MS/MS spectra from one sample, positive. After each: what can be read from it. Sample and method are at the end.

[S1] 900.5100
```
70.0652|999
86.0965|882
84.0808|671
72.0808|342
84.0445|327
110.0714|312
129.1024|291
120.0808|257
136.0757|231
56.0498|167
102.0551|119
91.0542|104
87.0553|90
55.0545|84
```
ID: Low-mass fragments fit 136.0757 C8H10NO+, 129.1024 C6H13N2O+, 120.0808 C8H10N+, 110.0714 C5H8N3+, 102.0551 C4H8NO2+, 91.0542 C7H7+, 87.0553 C3H7N2O+, 86.0965 C5H12N+, 84.0808 C5H10N+, 84.0445 C4H6NO+, 72.0808 C4H10N+, 70.0652 C4H8N+, 56.0498 C3H6N+, 55.0545 C4H7+. Often a marker: 136.0757 (tyrosine immonium), 120.0808 (phenylalanine immonium), 110.0714 (histidine immonium); isomers are possible. tR 5.0 min.

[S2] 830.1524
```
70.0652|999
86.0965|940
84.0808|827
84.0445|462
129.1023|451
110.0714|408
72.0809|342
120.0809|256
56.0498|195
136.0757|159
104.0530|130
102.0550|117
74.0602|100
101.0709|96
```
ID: Low-mass fragments fit 136.0757 C8H10NO+, 129.1023 C6H13N2O+, 120.0809 C8H10N+, 110.0714 C5H8N3+, 102.0550 C4H8NO2+, 101.0709 C4H9N2O+, 86.0965 C5H12N+, 84.0808 C5H10N+, 84.0445 C4H6NO+, 74.0602 C3H8NO+, 72.0809 C4H10N+, 70.0652 C4H8N+, 56.0498 C3H6N+. Often a marker: 136.0757 (tyrosine immonium), 120.0809 (phenylalanine immonium), 110.0714 (histidine immonium); isomers are possible. tR 5.0 min.

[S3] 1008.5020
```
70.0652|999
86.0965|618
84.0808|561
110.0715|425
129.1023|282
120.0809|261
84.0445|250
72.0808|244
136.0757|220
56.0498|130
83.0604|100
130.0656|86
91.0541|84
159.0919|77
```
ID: Low-mass fragments fit 159.0919 C10H11N2+, 136.0757 C8H10NO+, 130.0656 C9H8N+, 129.1023 C6H13N2O+, 120.0809 C8H10N+, 110.0715 C5H8N3+, 91.0541 C7H7+, 86.0965 C5H12N+, 84.0808 C5H10N+, 84.0445 C4H6NO+, 83.0604 C4H7N2+, 72.0808 C4H10N+, 70.0652 C4H8N+, 56.0498 C3H6N+. Often a marker: 136.0757 (tyrosine immonium), 120.0809 (phenylalanine immonium), 110.0715 (histidine immonium); isomers are possible. tR 5.0 min.

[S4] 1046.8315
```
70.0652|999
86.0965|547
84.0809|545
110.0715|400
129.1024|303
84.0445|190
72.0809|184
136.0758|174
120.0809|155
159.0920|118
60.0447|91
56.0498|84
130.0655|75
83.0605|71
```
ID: Low-mass fragments fit 159.0920 C10H11N2+, 136.0758 C8H10NO+, 130.0655 C9H8N+, 129.1024 C6H13N2O+, 120.0809 C8H10N+, 110.0715 C5H8N3+, 86.0965 C5H12N+, 84.0809 C5H10N+, 84.0445 C4H6NO+, 83.0605 C4H7N2+, 72.0809 C4H10N+, 70.0652 C4H8N+, 60.0447 C2H6NO+, 56.0498 C3H6N+. Often a marker: 136.0758 (tyrosine immonium), 120.0809 (phenylalanine immonium), 110.0715 (histidine immonium); isomers are possible. tR 5.0 min.

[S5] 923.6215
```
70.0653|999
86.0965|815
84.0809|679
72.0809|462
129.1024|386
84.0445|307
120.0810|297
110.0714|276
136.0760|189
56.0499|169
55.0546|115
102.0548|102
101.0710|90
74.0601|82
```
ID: Low-mass fragments fit 136.0760 C8H10NO+, 129.1024 C6H13N2O+, 120.0810 C8H10N+, 110.0714 C5H8N3+, 102.0548 C4H8NO2+, 101.0710 C4H9N2O+, 86.0965 C5H12N+, 84.0809 C5H10N+, 84.0445 C4H6NO+, 74.0601 C3H8NO+, 72.0809 C4H10N+, 70.0653 C4H8N+, 56.0499 C3H6N+, 55.0546 C4H7+. Often a marker: 136.0760 (tyrosine immonium), 120.0810 (phenylalanine immonium), 110.0714 (histidine immonium); isomers are possible. tR 5.0 min.

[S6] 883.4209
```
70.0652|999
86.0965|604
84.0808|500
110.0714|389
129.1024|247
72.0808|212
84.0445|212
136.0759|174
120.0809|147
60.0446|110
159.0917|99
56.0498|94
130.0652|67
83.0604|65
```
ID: Low-mass fragments fit 159.0917 C10H11N2+, 136.0759 C8H10NO+, 130.0652 C9H8N+, 129.1024 C6H13N2O+, 120.0809 C8H10N+, 110.0714 C5H8N3+, 86.0965 C5H12N+, 84.0808 C5H10N+, 84.0445 C4H6NO+, 83.0604 C4H7N2+, 72.0808 C4H10N+, 70.0652 C4H8N+, 60.0446 C2H6NO+, 56.0498 C3H6N+. Often a marker: 136.0759 (tyrosine immonium), 110.0714 (histidine immonium), 86.0965 (leucine or isoleucine immonium); isomers are possible. tR 4.9 min.

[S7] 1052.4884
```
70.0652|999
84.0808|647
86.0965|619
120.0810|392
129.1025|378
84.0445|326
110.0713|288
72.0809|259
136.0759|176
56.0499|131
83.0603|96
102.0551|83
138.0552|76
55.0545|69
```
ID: Low-mass fragments fit 138.0552 C7H8NO2+, 136.0759 C8H10NO+, 129.1025 C6H13N2O+, 120.0810 C8H10N+, 110.0713 C5H8N3+, 102.0551 C4H8NO2+, 86.0965 C5H12N+, 84.0808 C5H10N+, 84.0445 C4H6NO+, 83.0603 C4H7N2+, 72.0809 C4H10N+, 70.0652 C4H8N+, 56.0499 C3H6N+, 55.0545 C4H7+. Often a marker: 136.0759 (tyrosine immonium), 120.0810 (phenylalanine immonium), 110.0713 (histidine immonium); isomers are possible. tR 5.0 min.

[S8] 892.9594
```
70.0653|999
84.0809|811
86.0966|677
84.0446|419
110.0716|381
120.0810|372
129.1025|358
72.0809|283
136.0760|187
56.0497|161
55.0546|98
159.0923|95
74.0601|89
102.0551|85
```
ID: Low-mass fragments fit 159.0923 C10H11N2+, 136.0760 C8H10NO+, 129.1025 C6H13N2O+, 120.0810 C8H10N+, 102.0551 C4H8NO2+, 86.0966 C5H12N+, 84.0809 C5H10N+, 84.0446 C4H6NO+, 74.0601 C3H8NO+, 72.0809 C4H10N+, 70.0653 C4H8N+, 56.0497 C3H6N+, 55.0546 C4H7+. Often a marker: 136.0760 (tyrosine immonium), 120.0810 (phenylalanine immonium), 86.0966 (leucine or isoleucine immonium); isomers are possible. tR 4.9 min.

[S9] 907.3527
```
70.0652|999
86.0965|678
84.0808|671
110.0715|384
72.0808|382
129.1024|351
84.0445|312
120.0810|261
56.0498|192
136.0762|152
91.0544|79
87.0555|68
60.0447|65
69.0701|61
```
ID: Low-mass fragments fit 136.0762 C8H10NO+, 129.1024 C6H13N2O+, 120.0810 C8H10N+, 110.0715 C5H8N3+, 91.0544 C7H7+, 87.0555 C3H7N2O+, 86.0965 C5H12N+, 84.0808 C5H10N+, 84.0445 C4H6NO+, 72.0808 C4H10N+, 70.0652 C4H8N+, 69.0701 C5H9+, 60.0447 C2H6NO+, 56.0498 C3H6N+. Often a marker: 136.0762 (tyrosine immonium), 120.0810 (phenylalanine immonium), 110.0715 (histidine immonium); isomers are possible. tR 5.0 min.

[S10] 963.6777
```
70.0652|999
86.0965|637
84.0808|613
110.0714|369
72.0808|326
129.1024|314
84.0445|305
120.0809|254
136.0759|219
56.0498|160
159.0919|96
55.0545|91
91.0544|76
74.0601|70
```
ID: Low-mass fragments fit 159.0919 C10H11N2+, 136.0759 C8H10NO+, 129.1024 C6H13N2O+, 120.0809 C8H10N+, 110.0714 C5H8N3+, 91.0544 C7H7+, 86.0965 C5H12N+, 84.0808 C5H10N+, 84.0445 C4H6NO+, 74.0601 C3H8NO+, 72.0808 C4H10N+, 70.0652 C4H8N+, 56.0498 C3H6N+, 55.0545 C4H7+. Often a marker: 136.0759 (tyrosine immonium), 120.0809 (phenylalanine immonium), 110.0714 (histidine immonium); isomers are possible. tR 4.9 min.

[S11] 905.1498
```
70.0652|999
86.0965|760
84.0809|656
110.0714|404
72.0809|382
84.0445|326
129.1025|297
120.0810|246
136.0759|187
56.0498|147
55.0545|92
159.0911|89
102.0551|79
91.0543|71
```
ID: Low-mass fragments fit 159.0911 C10H11N2+, 136.0759 C8H10NO+, 129.1025 C6H13N2O+, 120.0810 C8H10N+, 110.0714 C5H8N3+, 102.0551 C4H8NO2+, 91.0543 C7H7+, 86.0965 C5H12N+, 84.0809 C5H10N+, 84.0445 C4H6NO+, 72.0809 C4H10N+, 70.0652 C4H8N+, 56.0498 C3H6N+, 55.0545 C4H7+. Often a marker: 136.0759 (tyrosine immonium), 120.0810 (phenylalanine immonium), 110.0714 (histidine immonium); isomers are possible. tR 5.0 min.

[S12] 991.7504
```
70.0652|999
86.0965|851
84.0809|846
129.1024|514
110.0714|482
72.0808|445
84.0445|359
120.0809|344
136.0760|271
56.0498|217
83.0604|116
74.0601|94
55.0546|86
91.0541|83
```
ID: Low-mass fragments fit 136.0760 C8H10NO+, 129.1024 C6H13N2O+, 120.0809 C8H10N+, 110.0714 C5H8N3+, 91.0541 C7H7+, 86.0965 C5H12N+, 84.0809 C5H10N+, 84.0445 C4H6NO+, 83.0604 C4H7N2+, 74.0601 C3H8NO+, 72.0808 C4H10N+, 70.0652 C4H8N+, 56.0498 C3H6N+, 55.0546 C4H7+. Often a marker: 136.0760 (tyrosine immonium), 120.0809 (phenylalanine immonium), 110.0714 (histidine immonium); isomers are possible. tR 5.0 min.

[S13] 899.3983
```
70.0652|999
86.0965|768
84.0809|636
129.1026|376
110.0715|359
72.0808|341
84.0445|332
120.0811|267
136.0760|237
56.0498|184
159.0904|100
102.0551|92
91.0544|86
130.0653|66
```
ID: Low-mass fragments fit 136.0760 C8H10NO+, 130.0653 C9H8N+, 129.1026 C6H13N2O+, 120.0811 C8H10N+, 110.0715 C5H8N3+, 102.0551 C4H8NO2+, 91.0544 C7H7+, 86.0965 C5H12N+, 84.0809 C5H10N+, 84.0445 C4H6NO+, 72.0808 C4H10N+, 70.0652 C4H8N+, 56.0498 C3H6N+. Often a marker: 136.0760 (tyrosine immonium), 120.0811 (phenylalanine immonium), 110.0715 (histidine immonium); isomers are possible. tR 5.0 min.

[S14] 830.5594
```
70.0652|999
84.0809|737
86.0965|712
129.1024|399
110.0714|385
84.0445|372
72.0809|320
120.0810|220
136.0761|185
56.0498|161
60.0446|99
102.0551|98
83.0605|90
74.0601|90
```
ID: Low-mass fragments fit 136.0761 C8H10NO+, 129.1024 C6H13N2O+, 120.0810 C8H10N+, 110.0714 C5H8N3+, 102.0551 C4H8NO2+, 86.0965 C5H12N+, 84.0809 C5H10N+, 84.0445 C4H6NO+, 83.0605 C4H7N2+, 74.0601 C3H8NO+, 72.0809 C4H10N+, 70.0652 C4H8N+, 60.0446 C2H6NO+, 56.0498 C3H6N+. Often a marker: 136.0761 (tyrosine immonium), 120.0810 (phenylalanine immonium), 110.0714 (histidine immonium); isomers are possible. tR 5.0 min.

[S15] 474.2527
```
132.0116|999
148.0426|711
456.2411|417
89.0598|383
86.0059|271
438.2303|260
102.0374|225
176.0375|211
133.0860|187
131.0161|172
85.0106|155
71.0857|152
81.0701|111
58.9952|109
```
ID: Ion C23H40NO7S+, likely [M+H]+ of C23H39NO7S; structure open. tR 5.0 min.
Assigned peaks: m/z 456.2411 C23H38NO6S+ loss of H2O; m/z 438.2303 C23H36NO5S+ loss of 2 H2O; m/z 176.0375 C6H10NO3S+; m/z 148.0426 C5H10NO2S+; m/z 133.0860 C6H13O3+; m/z 132.0116 C4H6NO2S+; m/z 131.0161 C5H7O2S+; m/z 102.0374 C4H8NS+; m/z 89.0598 C4H9O2+; m/z 86.0059 C3H4NS+; m/z 85.0106 C4H5S+; m/z 81.0701 C6H9+; m/z 71.0857 C5H11+; m/z 58.9952 C2H3S+

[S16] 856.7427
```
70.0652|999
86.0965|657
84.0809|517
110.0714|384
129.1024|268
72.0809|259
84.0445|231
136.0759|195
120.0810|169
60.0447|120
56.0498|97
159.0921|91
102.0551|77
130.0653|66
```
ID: Low-mass fragments fit 159.0921 C10H11N2+, 136.0759 C8H10NO+, 130.0653 C9H8N+, 129.1024 C6H13N2O+, 120.0810 C8H10N+, 110.0714 C5H8N3+, 102.0551 C4H8NO2+, 86.0965 C5H12N+, 84.0809 C5H10N+, 84.0445 C4H6NO+, 72.0809 C4H10N+, 70.0652 C4H8N+, 60.0447 C2H6NO+, 56.0498 C3H6N+. Often a marker: 136.0759 (tyrosine immonium), 120.0810 (phenylalanine immonium), 110.0714 (histidine immonium); isomers are possible. tR 5.0 min.

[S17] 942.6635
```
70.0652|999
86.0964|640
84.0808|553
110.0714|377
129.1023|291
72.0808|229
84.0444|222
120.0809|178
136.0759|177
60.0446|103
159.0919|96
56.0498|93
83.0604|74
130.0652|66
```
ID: Low-mass fragments fit 159.0919 C10H11N2+, 136.0759 C8H10NO+, 130.0652 C9H8N+, 129.1023 C6H13N2O+, 120.0809 C8H10N+, 110.0714 C5H8N3+, 86.0964 C5H12N+, 84.0808 C5H10N+, 84.0444 C4H6NO+, 83.0604 C4H7N2+, 72.0808 C4H10N+, 70.0652 C4H8N+, 60.0446 C2H6NO+, 56.0498 C3H6N+. Often a marker: 136.0759 (tyrosine immonium), 120.0809 (phenylalanine immonium), 110.0714 (histidine immonium); isomers are possible. tR 5.0 min.

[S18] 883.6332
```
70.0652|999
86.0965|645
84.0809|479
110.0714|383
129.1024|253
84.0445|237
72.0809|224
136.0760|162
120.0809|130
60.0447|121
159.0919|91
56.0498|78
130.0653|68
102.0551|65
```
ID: Low-mass fragments fit 159.0919 C10H11N2+, 136.0760 C8H10NO+, 130.0653 C9H8N+, 129.1024 C6H13N2O+, 120.0809 C8H10N+, 110.0714 C5H8N3+, 102.0551 C4H8NO2+, 86.0965 C5H12N+, 84.0809 C5H10N+, 84.0445 C4H6NO+, 72.0809 C4H10N+, 70.0652 C4H8N+, 60.0447 C2H6NO+, 56.0498 C3H6N+. Often a marker: 136.0760 (tyrosine immonium), 110.0714 (histidine immonium), 86.0965 (leucine or isoleucine immonium); isomers are possible. tR 5.0 min.

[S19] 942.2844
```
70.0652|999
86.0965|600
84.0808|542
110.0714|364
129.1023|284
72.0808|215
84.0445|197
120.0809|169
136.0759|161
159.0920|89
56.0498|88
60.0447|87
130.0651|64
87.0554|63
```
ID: Low-mass fragments fit 159.0920 C10H11N2+, 136.0759 C8H10NO+, 130.0651 C9H8N+, 129.1023 C6H13N2O+, 120.0809 C8H10N+, 110.0714 C5H8N3+, 87.0554 C3H7N2O+, 86.0965 C5H12N+, 84.0808 C5H10N+, 84.0445 C4H6NO+, 72.0808 C4H10N+, 70.0652 C4H8N+, 60.0447 C2H6NO+, 56.0498 C3H6N+. Often a marker: 136.0759 (tyrosine immonium), 120.0809 (phenylalanine immonium), 110.0714 (histidine immonium); isomers are possible. tR 5.0 min.

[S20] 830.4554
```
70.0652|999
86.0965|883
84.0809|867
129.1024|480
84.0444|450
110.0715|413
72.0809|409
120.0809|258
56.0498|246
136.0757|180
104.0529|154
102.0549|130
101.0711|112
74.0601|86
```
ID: Low-mass fragments fit 136.0757 C8H10NO+, 129.1024 C6H13N2O+, 120.0809 C8H10N+, 110.0715 C5H8N3+, 102.0549 C4H8NO2+, 101.0711 C4H9N2O+, 86.0965 C5H12N+, 84.0809 C5H10N+, 84.0444 C4H6NO+, 74.0601 C3H8NO+, 72.0809 C4H10N+, 70.0652 C4H8N+, 56.0498 C3H6N+. Often a marker: 136.0757 (tyrosine immonium), 120.0809 (phenylalanine immonium), 110.0715 (histidine immonium); isomers are possible. tR 5.0 min.

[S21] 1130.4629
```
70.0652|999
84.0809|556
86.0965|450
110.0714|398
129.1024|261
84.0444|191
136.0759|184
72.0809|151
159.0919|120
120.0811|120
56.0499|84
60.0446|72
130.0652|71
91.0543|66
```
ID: Low-mass fragments fit 159.0919 C10H11N2+, 136.0759 C8H10NO+, 130.0652 C9H8N+, 129.1024 C6H13N2O+, 120.0811 C8H10N+, 110.0714 C5H8N3+, 91.0543 C7H7+, 86.0965 C5H12N+, 84.0809 C5H10N+, 84.0444 C4H6NO+, 72.0809 C4H10N+, 70.0652 C4H8N+, 60.0446 C2H6NO+, 56.0499 C3H6N+. Often a marker: 136.0759 (tyrosine immonium), 110.0714 (histidine immonium), 86.0965 (leucine or isoleucine immonium); isomers are possible. tR 5.0 min.

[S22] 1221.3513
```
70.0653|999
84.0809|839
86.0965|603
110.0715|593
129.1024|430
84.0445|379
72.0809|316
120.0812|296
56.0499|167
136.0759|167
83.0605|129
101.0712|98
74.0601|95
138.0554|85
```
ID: Low-mass fragments fit 138.0554 C7H8NO2+, 136.0759 C8H10NO+, 129.1024 C6H13N2O+, 120.0812 C8H10N+, 110.0715 C5H8N3+, 101.0712 C4H9N2O+, 86.0965 C5H12N+, 84.0809 C5H10N+, 84.0445 C4H6NO+, 83.0605 C4H7N2+, 74.0601 C3H8NO+, 72.0809 C4H10N+, 70.0653 C4H8N+, 56.0499 C3H6N+. Often a marker: 136.0759 (tyrosine immonium), 120.0812 (phenylalanine immonium), 110.0715 (histidine immonium); isomers are possible. tR 5.0 min.

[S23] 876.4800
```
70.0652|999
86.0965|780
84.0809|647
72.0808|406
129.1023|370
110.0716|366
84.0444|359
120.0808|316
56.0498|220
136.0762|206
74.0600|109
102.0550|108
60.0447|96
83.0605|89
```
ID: Low-mass fragments fit 136.0762 C8H10NO+, 129.1023 C6H13N2O+, 120.0808 C8H10N+, 110.0716 C5H8N3+, 102.0550 C4H8NO2+, 86.0965 C5H12N+, 84.0809 C5H10N+, 84.0444 C4H6NO+, 83.0605 C4H7N2+, 74.0600 C3H8NO+, 72.0808 C4H10N+, 70.0652 C4H8N+, 60.0447 C2H6NO+, 56.0498 C3H6N+. Often a marker: 136.0762 (tyrosine immonium), 120.0808 (phenylalanine immonium), 110.0716 (histidine immonium); isomers are possible. tR 5.0 min.

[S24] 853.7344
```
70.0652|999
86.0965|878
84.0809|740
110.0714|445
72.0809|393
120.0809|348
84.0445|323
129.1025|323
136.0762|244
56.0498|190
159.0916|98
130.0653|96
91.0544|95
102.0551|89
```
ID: Low-mass fragments fit 159.0916 C10H11N2+, 136.0762 C8H10NO+, 130.0653 C9H8N+, 129.1025 C6H13N2O+, 120.0809 C8H10N+, 110.0714 C5H8N3+, 102.0551 C4H8NO2+, 91.0544 C7H7+, 86.0965 C5H12N+, 84.0809 C5H10N+, 84.0445 C4H6NO+, 72.0809 C4H10N+, 70.0652 C4H8N+, 56.0498 C3H6N+. Often a marker: 136.0762 (tyrosine immonium), 120.0809 (phenylalanine immonium), 110.0714 (histidine immonium); isomers are possible. tR 5.0 min.

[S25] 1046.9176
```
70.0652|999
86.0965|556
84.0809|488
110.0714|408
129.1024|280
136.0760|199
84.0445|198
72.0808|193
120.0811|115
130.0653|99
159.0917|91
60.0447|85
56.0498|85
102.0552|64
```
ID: Low-mass fragments fit 159.0917 C10H11N2+, 136.0760 C8H10NO+, 130.0653 C9H8N+, 129.1024 C6H13N2O+, 120.0811 C8H10N+, 110.0714 C5H8N3+, 102.0552 C4H8NO2+, 86.0965 C5H12N+, 84.0809 C5H10N+, 84.0445 C4H6NO+, 72.0808 C4H10N+, 70.0652 C4H8N+, 60.0447 C2H6NO+, 56.0498 C3H6N+. Often a marker: 136.0760 (tyrosine immonium), 110.0714 (histidine immonium), 86.0965 (leucine or isoleucine immonium); isomers are possible. tR 5.0 min.

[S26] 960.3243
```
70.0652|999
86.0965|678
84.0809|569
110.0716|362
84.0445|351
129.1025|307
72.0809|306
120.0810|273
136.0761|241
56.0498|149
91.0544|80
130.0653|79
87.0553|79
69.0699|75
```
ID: Low-mass fragments fit 136.0761 C8H10NO+, 130.0653 C9H8N+, 129.1025 C6H13N2O+, 120.0810 C8H10N+, 91.0544 C7H7+, 87.0553 C3H7N2O+, 86.0965 C5H12N+, 84.0809 C5H10N+, 84.0445 C4H6NO+, 72.0809 C4H10N+, 70.0652 C4H8N+, 69.0699 C5H9+, 56.0498 C3H6N+. Often a marker: 136.0761 (tyrosine immonium), 120.0810 (phenylalanine immonium), 86.0965 (leucine or isoleucine immonium); isomers are possible. tR 5.0 min.

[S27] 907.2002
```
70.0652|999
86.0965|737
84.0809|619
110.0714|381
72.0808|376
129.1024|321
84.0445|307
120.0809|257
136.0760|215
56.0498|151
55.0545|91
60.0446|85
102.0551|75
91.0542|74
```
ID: Low-mass fragments fit 136.0760 C8H10NO+, 129.1024 C6H13N2O+, 120.0809 C8H10N+, 110.0714 C5H8N3+, 102.0551 C4H8NO2+, 91.0542 C7H7+, 86.0965 C5H12N+, 84.0809 C5H10N+, 84.0445 C4H6NO+, 72.0808 C4H10N+, 70.0652 C4H8N+, 60.0446 C2H6NO+, 56.0498 C3H6N+, 55.0545 C4H7+. Often a marker: 136.0760 (tyrosine immonium), 120.0809 (phenylalanine immonium), 110.0714 (histidine immonium); isomers are possible. tR 5.0 min.

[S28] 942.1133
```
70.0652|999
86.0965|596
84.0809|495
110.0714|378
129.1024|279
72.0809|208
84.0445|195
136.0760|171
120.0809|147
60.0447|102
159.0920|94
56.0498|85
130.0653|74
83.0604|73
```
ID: Low-mass fragments fit 159.0920 C10H11N2+, 136.0760 C8H10NO+, 130.0653 C9H8N+, 129.1024 C6H13N2O+, 120.0809 C8H10N+, 110.0714 C5H8N3+, 86.0965 C5H12N+, 84.0809 C5H10N+, 84.0445 C4H6NO+, 83.0604 C4H7N2+, 72.0809 C4H10N+, 70.0652 C4H8N+, 60.0447 C2H6NO+, 56.0498 C3H6N+. Often a marker: 136.0760 (tyrosine immonium), 110.0714 (histidine immonium), 86.0965 (leucine or isoleucine immonium); isomers are possible. tR 5.0 min.

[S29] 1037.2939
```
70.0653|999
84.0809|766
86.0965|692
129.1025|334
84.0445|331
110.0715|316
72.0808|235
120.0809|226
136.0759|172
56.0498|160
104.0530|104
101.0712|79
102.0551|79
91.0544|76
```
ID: Low-mass fragments fit 136.0759 C8H10NO+, 129.1025 C6H13N2O+, 120.0809 C8H10N+, 110.0715 C5H8N3+, 102.0551 C4H8NO2+, 101.0712 C4H9N2O+, 91.0544 C7H7+, 86.0965 C5H12N+, 84.0809 C5H10N+, 84.0445 C4H6NO+, 72.0808 C4H10N+, 70.0653 C4H8N+, 56.0498 C3H6N+. Often a marker: 136.0759 (tyrosine immonium), 120.0809 (phenylalanine immonium), 110.0715 (histidine immonium); isomers are possible. tR 5.0 min.

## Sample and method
Organism or sample type: Mus musculus
Instrument: Q Exactive
Project: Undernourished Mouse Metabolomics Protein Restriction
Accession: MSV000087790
